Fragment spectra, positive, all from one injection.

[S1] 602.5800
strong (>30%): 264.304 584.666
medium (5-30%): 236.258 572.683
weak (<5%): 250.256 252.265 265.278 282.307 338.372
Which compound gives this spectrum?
Ion formula probably C40H76NO2+. This scan alone may not settle the call. Much of the strong signal is not assigned to this ion. Retention 62.4 min.

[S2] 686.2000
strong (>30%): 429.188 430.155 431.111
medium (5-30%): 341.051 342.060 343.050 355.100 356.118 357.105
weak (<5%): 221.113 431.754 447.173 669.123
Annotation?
Likely siloxane background ion. This scan alone may not settle the call. Retention 61.5 min.

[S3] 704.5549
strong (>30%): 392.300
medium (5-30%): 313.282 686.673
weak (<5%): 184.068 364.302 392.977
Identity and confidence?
Ion formula probably C39H79NO7P+. This scan alone may not settle the call. Retention 61.4 min.

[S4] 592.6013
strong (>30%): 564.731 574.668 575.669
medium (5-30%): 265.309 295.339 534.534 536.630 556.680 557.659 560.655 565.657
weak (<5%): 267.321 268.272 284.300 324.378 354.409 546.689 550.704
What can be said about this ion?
The ion is C39H78NO2+. This scan alone may not settle the call. Retention 64.6 min.

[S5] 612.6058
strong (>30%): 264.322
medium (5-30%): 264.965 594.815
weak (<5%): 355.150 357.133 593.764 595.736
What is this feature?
Ion formula probably C42H78NO+. Another ion of the same compound would help confirm this. Much of the strong signal is not assigned to this ion. Retention 64.2 min.

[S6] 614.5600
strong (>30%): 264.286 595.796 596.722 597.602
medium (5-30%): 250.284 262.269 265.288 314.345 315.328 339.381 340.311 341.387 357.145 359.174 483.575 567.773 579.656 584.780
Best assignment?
Ion formula probably C37H74NO5+. The selected precursor is its M+2 isotope peak. Retention 62.1 min.

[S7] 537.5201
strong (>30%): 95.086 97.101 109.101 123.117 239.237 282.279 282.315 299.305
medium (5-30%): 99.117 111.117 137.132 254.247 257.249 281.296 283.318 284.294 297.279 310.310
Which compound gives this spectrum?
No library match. Formula: undetermined. Low-mass fragments fit 123.117 C9H15+, 111.117 C8H15+, 99.117 C7H15+, 97.101 C7H13+. Retention 63.9 min.

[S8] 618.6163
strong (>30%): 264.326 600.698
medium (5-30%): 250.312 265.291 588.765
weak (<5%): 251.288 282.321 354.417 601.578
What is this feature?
The ion is C41H80NO2+. This scan alone may not settle the call. Much of the strong signal is not assigned to this ion. Retention 63.2 min.

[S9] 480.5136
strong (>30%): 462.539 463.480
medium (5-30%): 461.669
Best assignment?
Ion formula probably C32H66NO+. This scan alone may not settle the call. Retention 65.0 min.

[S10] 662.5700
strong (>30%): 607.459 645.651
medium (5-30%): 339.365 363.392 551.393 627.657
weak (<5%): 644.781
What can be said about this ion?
The ion is C41H76NO5+. This scan alone may not settle the call. Much of the strong signal is not assigned to this ion. Retention 61.5 min.

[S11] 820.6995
strong (>30%): 264.269 [C18H34N+]
medium (5-30%): 184.073 252.269 [C17H34N+] 282.279 [C18H36NO+] 292.300 [C20H38N+]
weak (<5%): 642.655
What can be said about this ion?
A weak lead: HexCer 44:2;O2, C50H95NO8, [M+H-H2O]+. Retention 64.0 min.

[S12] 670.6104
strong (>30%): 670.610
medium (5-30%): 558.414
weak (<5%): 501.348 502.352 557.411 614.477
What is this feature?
The ion is C42H81NNaO3+. Another ion of the same compound would help confirm this. Retention 64.3 min.

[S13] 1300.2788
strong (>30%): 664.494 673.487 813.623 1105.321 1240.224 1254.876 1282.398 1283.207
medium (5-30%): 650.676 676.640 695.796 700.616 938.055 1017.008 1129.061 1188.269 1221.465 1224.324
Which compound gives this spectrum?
Ion formula probably C84H167N2O6+. Another ion of the same compound would help confirm this. Much of the strong signal is not assigned to this ion. Retention 65.9 min.

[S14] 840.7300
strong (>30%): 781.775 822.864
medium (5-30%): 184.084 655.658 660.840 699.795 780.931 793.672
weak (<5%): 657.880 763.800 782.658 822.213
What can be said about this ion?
Ion formula probably C50H98NO8+. Another ion of the same compound would help confirm this. Much of the strong signal is not assigned to this ion. Retention 65.4 min.

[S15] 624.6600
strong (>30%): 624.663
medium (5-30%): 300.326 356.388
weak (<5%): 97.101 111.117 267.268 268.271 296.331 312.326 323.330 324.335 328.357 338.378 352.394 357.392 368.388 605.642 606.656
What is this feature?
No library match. Ranked ion formulas (unconfirmed): C41H86NO2+, score 0.29. Low-mass fragments fit 111.117 C8H15+, 97.101 C7H13+. Retention 66.1 min.

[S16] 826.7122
strong (>30%): 184.037 [C11H6NO2+] 685.713 808.854
medium (5-30%): 646.815 767.733 783.753 807.962
weak (<5%): 185.116 627.766 641.763 643.657 750.843 770.754 783.058 791.258 797.696 809.896
What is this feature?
Ion formula probably C49H96NO8+. Another ion of the same compound would help confirm this. Retention 64.7 min.

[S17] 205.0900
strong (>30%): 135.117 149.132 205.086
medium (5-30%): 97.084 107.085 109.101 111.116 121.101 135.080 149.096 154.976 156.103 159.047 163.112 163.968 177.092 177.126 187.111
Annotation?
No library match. Formula: undetermined. Neutral losses: C2H6O to 159.047. Low-mass fragments fit 111.116 C8H15+. Retention 64.9 min.

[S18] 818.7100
strong (>30%): 184.099 185.107 [C12H13N2+] 800.894
medium (5-30%): 186.104
weak (<5%): 187.146 355.106 759.839 798.958 800.107
What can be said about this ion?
Ion formula probably C46H97N3O6P+. This scan alone may not settle the call. Retention 64.5 min.

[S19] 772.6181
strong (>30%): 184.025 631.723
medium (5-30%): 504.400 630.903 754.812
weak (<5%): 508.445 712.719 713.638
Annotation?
Ion formula probably C44H87NO7P+. This scan alone may not settle the call. Retention 62.0 min.

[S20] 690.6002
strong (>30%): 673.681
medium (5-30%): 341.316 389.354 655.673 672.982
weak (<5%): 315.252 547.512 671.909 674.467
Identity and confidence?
The ion is C43H80NO5+. This scan alone may not settle the call. Much of the strong signal is not assigned to this ion. Retention 63.9 min.

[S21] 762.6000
strong (>30%): 184.097 [C9H14NO3+]
medium (5-30%): 185.060 [C12H9O2+] 577.656 744.899
weak (<5%): 186.088 621.733 743.818
Annotation?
A weak lead: PC 34:0, C42H84NO8P, [M+H]+. This scan alone may not settle the call. Retention 65.0 min.

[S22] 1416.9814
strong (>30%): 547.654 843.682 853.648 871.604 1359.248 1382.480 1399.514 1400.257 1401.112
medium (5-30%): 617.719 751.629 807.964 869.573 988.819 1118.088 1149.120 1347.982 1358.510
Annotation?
Ion formula probably C77H144NO17P2+. This scan alone may not settle the call. Much of the strong signal is not assigned to this ion. Retention 65.2 min.

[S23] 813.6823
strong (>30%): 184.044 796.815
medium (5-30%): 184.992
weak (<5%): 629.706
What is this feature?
Likely the lipid SM 42:2;O2 (C47H93N2O6P, [M+H]+). Another ion of the same compound would help confirm this. Retention 63.0 min.

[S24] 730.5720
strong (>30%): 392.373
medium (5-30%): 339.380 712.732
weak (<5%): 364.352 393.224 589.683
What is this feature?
Ion formula probably C41H81NO7P+. This scan alone may not settle the call. Much of the strong signal is not assigned to this ion. Retention 61.5 min.

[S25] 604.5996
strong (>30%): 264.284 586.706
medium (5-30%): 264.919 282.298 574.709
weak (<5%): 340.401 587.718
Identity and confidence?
Likely inorganic or metal-containing ion. Retention 62.0 min.

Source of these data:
Sample origin: Homo sapiens
Instrument: LTQ Orbitrap Velos
Material: primary lung fibroblasts
Method: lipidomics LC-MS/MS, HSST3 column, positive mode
Treatment: icMERS-CoV infection
Time: 24 h
Project: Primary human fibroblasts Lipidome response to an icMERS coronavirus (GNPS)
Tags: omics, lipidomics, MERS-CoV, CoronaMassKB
